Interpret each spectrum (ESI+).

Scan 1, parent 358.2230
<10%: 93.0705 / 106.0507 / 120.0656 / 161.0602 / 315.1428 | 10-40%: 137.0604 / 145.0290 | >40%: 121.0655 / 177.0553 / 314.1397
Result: Ion formula C18H32NO6+; adduct and structure open. Estimated probability 0.94. RT = 11.8 min.
Fragment ions: 177.0553 C10H9O3+; 161.0602 C10H9O2+; 145.0290 C9H5O2+; 137.0604 C8H9O2+; 121.0655 C8H9O+; 120.0656 C4H10NO3+; 106.0507 C3H8NO3+; 93.0705 C7H9+

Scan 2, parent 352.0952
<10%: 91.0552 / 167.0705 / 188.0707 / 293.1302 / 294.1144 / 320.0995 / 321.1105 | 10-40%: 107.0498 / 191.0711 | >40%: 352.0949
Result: Ion formula probably C18H19KNO4+. This ion alone may not settle the call. Estimated probability 0.68. RT = 11.8 min.
Fragment ions: 352.0949 C18H19KNO4+ precursor; 294.1144 C18H16NO3+; 191.0711 C11H11O3+; 188.0707 C11H10NO2+; 167.0705 C9H11O3+; 107.0498 C7H7O+; 91.0552 C7H7+

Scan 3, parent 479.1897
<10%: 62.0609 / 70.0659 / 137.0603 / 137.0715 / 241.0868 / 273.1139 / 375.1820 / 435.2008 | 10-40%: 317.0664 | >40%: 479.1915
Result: Losses from the precursor: CO2 to 435.2008. Low-mass fragments fit 137.0715 C7H9N2O+, 137.0603 C8H9O2+, 70.0659 C4H8N+. Commonly read as 70.0659 (proline immonium), though other structures fit. RT = 11.8 min

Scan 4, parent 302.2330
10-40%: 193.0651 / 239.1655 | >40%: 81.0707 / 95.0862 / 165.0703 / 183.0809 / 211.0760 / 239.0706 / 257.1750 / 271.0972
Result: Ion formula probably C16H32NO4+. Estimated probability 0.59. RT = 11.8 min.
Fragment ions: 239.1655 C14H23O3+; 95.0862 C7H11+; 81.0707 C6H9+

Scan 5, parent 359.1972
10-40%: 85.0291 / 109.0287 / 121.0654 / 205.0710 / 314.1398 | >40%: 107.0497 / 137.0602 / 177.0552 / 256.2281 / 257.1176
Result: Ion C20H27N2O4+, likely [M+NH4]+ of C20H23NO4; structure open. This scan alone may not settle the call. Estimated probability 0.79. RT = 11.8 min.
Fragment ions: 314.1398 C18H20NO4+; 257.1176 C16H17O3+; 177.0552 C10H9O3+; 137.0602 C8H9O2+; 121.0654 C8H9O+; 109.0287 C6H5O2+; 107.0497 C7H7O+; 85.0291 C4H5O2+

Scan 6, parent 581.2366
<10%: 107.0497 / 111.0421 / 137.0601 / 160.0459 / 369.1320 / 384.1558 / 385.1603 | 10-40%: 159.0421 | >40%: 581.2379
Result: Tentatively COc1cc(CC(CO)C(CO)Cc2ccc(OC(CO)C(O)c3ccc(O)c(OC)c3)c(OC)c2)ccc1O (C30H38O10, [M+Na]+). Likely class: Dibenzylbutane lignans. Estimated probability 0.52. RT = 11.8 min.
Fragment ions: 581.2379 C30H38NaO10+ precursor; 384.1558 C20H25NaO6+•; 369.1320 C19H22NaO6+; 159.0421 C8H8NaO2+; 111.0421 C4H8NaO2+
Candidates for C30H38O10 [M+Na]+, with the chance of each: COc1cc(CC(CO)C(CO)Cc2ccc(OC(CO)C(O)c3ccc(O)c(OC)c3)c(OC)c2)ccc1O, p=0.52; none of these, p=0.48

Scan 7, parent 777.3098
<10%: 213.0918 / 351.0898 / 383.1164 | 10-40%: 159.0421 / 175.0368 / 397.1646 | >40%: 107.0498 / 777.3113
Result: Ion formula probably C40H50NaO14+. Estimated probability 0.59. RT = 11.8 min.
Fragment ions: 777.3113 C40H50NaO14+ precursor; 397.1646 C21H26NaO6+; 213.0918 C14H13O2+; 175.0368 C8H8NaO3+; 159.0421 C8H8NaO2+; 107.0498 C7H7O+
Candidates for C40H50O14 [M+Na]+, with the chance of each: COc1cc(C(O)C(CO)Oc2ccc(CC(CO)C(CO)Cc3ccc(OC(CO)C(O)c4ccc(O)c(OC)c4)c(OC)c3)cc2OC)ccc1O, p=0.06; COc1cc(CC(CO)C(CO)Cc2ccc(OC(CO)C(O)c3ccc(OC(CO)C(O)c4ccc(O)c(OC)c4)c(OC)c3)c(OC)c2)ccc1O (in silico), p=0.05; COc1cc(CC(O)(CO)C(CO)Cc2ccc(O)c(OCOc3ccc(CC(CO)C(O)(CO)Cc4ccc(O)c(OC)c4)cc3OC)c2)ccc1O, p=0.04; none of these, p=0.85

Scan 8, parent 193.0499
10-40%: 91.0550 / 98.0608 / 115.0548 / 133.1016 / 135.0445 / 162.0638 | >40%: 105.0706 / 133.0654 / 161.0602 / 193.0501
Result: Ion formula C10H9O4+; adduct and structure open. Estimated probability 0.94. RT = 11.9 min.
Fragment ions: 193.0501 C10H9O4+ precursor; 135.0445 C8H7O2+; 115.0548 C9H7+; 105.0706 C8H9+; 91.0550 C7H7+

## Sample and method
Organism or sample type: Cyrtopodium glutiniferum
Instrument: Q Exactive Plus
Preparation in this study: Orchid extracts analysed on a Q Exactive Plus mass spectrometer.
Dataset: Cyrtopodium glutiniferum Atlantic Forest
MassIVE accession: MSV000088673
